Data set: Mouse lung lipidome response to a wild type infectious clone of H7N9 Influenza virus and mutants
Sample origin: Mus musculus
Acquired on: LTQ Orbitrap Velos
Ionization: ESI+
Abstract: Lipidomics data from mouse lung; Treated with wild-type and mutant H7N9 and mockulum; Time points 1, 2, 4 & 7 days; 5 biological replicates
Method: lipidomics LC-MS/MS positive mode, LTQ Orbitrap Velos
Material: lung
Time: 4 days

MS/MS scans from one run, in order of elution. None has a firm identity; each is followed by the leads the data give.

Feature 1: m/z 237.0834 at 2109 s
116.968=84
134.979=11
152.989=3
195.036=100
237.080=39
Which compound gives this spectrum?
Probably not a sample metabolite as such: calcium adduct ion, CaC8H21O3S+. (p = 0.93)

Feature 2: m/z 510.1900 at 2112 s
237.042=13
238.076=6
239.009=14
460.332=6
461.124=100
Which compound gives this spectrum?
Tentative formulas, best first: C23H32N3O8S+, score 0.21.

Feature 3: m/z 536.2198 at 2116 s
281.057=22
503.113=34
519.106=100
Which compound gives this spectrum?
Reads as siloxane background ion. This scan alone may not settle the call. (p = 0.93)

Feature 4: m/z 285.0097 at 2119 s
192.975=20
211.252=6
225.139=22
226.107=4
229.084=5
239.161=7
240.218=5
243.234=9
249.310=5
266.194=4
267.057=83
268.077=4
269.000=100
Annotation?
Reads as inorganic or metal-containing ion. This scan alone may not settle the call. (p = 0.78)

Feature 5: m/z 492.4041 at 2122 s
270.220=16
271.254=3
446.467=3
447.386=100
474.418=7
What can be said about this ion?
Best ion formula, uncertain: C30H54NO4+. (p = 0.58).
Assigned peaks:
m/z 447.386 C29H51O3+

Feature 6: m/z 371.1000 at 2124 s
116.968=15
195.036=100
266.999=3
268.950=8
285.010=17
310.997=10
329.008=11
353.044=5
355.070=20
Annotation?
Reads as siloxane background ion. This scan alone may not settle the call. (p = 0.92)

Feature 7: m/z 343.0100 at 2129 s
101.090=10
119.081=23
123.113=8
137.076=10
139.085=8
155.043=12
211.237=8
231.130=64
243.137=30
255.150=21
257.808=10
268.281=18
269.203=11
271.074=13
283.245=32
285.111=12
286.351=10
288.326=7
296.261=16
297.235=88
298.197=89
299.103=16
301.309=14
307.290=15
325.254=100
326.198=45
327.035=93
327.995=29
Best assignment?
Reads as inorganic or metal-containing ion. This scan alone may not settle the call. (p = 0.78)

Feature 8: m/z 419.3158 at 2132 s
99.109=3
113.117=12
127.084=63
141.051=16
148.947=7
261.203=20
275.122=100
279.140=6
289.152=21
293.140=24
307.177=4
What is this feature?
Best ion formula, uncertain: C26H43O4+. This scan alone may not settle the call. Some main peaks are unassigned, so the spectrum may be mixed.

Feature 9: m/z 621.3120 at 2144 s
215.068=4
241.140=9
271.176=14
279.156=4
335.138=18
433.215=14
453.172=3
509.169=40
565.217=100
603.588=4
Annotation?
Ion formula C33H51O7P2+; adduct and structure open. This scan alone may not settle the call. Some main peaks are unassigned, so the spectrum may be mixed.

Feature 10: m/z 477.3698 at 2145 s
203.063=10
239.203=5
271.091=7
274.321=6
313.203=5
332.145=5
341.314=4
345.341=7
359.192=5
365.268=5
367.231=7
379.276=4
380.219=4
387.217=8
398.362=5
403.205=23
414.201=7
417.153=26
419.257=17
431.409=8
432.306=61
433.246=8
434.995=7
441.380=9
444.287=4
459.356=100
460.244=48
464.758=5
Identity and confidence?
Best ion formula, uncertain: C28H49N2O4+. This scan alone may not settle the call. Some main peaks are unassigned, so the spectrum may be mixed.

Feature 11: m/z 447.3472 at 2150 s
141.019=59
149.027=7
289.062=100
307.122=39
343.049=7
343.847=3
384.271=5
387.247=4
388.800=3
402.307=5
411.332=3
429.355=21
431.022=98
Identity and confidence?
Best ion formula, uncertain: C28H47O4+. Some main peaks are unassigned, so the spectrum may be mixed.

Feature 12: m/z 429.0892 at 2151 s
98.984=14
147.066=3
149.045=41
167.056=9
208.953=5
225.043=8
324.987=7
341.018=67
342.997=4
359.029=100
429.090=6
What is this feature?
Reads as siloxane background ion. (p = 0.95)

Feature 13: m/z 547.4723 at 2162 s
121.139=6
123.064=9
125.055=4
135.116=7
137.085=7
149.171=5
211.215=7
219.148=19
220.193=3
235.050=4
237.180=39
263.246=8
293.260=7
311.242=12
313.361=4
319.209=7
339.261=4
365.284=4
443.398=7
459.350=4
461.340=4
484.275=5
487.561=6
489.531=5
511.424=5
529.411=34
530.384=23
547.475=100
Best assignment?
Ion formula C35H63O4+; adduct and structure open. This scan alone may not settle the call. Some main peaks are unassigned, so the spectrum may be mixed.

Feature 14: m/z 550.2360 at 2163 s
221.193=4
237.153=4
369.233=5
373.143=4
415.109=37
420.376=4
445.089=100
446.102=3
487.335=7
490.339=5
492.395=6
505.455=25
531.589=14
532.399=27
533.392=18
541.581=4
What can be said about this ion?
Reads as siloxane background ion. This scan alone may not settle the call. (p = 0.93)

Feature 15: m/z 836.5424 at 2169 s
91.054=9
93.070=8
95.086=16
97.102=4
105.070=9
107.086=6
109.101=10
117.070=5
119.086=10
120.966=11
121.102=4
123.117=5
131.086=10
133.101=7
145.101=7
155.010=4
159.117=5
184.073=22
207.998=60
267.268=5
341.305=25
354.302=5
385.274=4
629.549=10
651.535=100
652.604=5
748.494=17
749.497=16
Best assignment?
A weak lead: PS 40:6, C46H78NO10P, [M+H]+. (p = 0.68).
Assigned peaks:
m/z 91.054 C7H7+
m/z 93.070 C7H9+
m/z 95.086 C7H11+
m/z 97.102 C7H13+
m/z 105.070 C8H9+
m/z 107.086 C8H11+
m/z 109.101 C8H13+
m/z 117.070 C9H9+
m/z 119.086 C9H11+
m/z 123.117 C9H15+
m/z 131.086 C10H11+
m/z 133.101 C10H13+
m/z 145.101 C11H13+
m/z 159.117 C12H15+
m/z 184.073 C5H15NO4P+
m/z 267.268 C18H35O+
m/z 341.305 C21H41O3+
m/z 354.302 C21H40NO3+
m/z 385.274 C25H37O3+
m/z 629.549 C41H73O4+
m/z 652.604 C44H78NO2+
m/z 748.494 C42H71NO8P+

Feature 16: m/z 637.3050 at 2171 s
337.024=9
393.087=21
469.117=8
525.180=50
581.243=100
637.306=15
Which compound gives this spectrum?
Precursor loses C4H8 to 581.243. Tentative formulas, best first: C27H50NaO15+, score 0.68. If right, neutral C27H50O15, [M+Na]+. Assuming C27H50NaO15+: fragments: 581.243 C23H42NaO15+, 525.180 C19H34NaO15+, 469.117 C15H26NaO15+, 393.087 C11H21O15+, 337.024 C7H13O15+.

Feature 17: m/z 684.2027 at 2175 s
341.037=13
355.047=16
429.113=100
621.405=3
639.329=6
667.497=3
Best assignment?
Reads as siloxane background ion. This scan alone may not settle the call. (p = 0.93)

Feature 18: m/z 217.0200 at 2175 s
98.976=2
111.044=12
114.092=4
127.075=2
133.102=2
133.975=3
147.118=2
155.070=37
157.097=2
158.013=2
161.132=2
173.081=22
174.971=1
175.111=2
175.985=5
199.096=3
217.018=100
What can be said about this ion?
Unknown.

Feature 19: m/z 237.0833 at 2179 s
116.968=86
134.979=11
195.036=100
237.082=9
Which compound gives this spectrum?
Probably not a sample metabolite as such: calcium adduct ion, CaC8H21O3S+. (p = 0.93)
